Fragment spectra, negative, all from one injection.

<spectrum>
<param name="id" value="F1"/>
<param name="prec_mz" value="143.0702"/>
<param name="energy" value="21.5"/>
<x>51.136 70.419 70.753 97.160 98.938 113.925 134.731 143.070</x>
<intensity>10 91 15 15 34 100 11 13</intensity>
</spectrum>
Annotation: Reads as inorganic or metal-containing ion. The spectrum may be mixed. RT = 12.1 min

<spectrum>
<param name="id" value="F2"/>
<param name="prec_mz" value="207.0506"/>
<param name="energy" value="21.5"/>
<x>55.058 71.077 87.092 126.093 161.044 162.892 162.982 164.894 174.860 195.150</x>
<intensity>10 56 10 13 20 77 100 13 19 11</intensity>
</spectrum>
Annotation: Reads as inorganic or metal-containing ion. The spectrum may be mixed. RT = 12.1 min

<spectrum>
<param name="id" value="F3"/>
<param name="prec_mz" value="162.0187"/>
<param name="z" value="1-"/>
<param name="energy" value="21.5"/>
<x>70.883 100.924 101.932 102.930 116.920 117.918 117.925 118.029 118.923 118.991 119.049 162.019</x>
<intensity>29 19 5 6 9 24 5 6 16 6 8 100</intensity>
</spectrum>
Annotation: Reads as inorganic or metal-containing ion. RT = 12.1 min

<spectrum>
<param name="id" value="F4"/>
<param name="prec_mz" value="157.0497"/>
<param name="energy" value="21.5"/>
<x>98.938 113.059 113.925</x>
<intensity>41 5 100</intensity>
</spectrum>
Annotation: Reads as inorganic or metal-containing ion. The spectrum may be mixed. RT = 12.1 min

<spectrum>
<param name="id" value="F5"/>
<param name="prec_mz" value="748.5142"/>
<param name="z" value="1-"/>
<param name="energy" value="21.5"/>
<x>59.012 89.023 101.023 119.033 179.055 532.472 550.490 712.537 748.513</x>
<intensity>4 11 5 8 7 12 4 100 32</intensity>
<ann>"" "" "" "" "C6H11O6-" "C34H62NO3-" "" "C40H74NO9-" "C40H75ClNO9- precursor"</ann>
</spectrum>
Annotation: Probably HexCer 34:2;O3, C40H75NO9, as [M+Cl]-. A better scan would help confirm this. RT = 12.1 min

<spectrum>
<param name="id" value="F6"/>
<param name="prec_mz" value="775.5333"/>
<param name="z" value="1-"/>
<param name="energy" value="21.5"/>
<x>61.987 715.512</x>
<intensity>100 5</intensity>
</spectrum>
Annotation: Composition C41H77NO10P-; not identified further. What was isolated is the M+1 isotope of that ion. RT = 12.1 min

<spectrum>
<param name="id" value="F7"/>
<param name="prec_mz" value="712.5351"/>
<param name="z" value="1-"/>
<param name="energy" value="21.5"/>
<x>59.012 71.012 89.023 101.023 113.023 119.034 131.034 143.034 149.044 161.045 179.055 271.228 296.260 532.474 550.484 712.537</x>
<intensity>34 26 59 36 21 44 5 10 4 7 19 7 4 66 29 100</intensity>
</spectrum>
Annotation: Composition C40H74NO9-; not identified further. RT = 12.1 min

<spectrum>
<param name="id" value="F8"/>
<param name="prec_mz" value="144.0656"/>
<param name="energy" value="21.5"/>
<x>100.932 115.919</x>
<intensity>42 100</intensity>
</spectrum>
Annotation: Reads as inorganic or metal-containing ion. RT = 12.1 min

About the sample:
Organism or sample type: Solanum lycopersicum
Mass spectrometer: Thermo Q Exactive Plus Orbitrap
This injection: strain: Moneymaker; extract: isopropanol/chloroform/methanol lipid extraction; treatment: hypoxia (48 h waterlogging); method: C30 reversed phase, negative mode; material: roots; chromatography: Reversed phase; Thermo Accucore C30 (150 x 2.1mm,2.6um)
Dataset: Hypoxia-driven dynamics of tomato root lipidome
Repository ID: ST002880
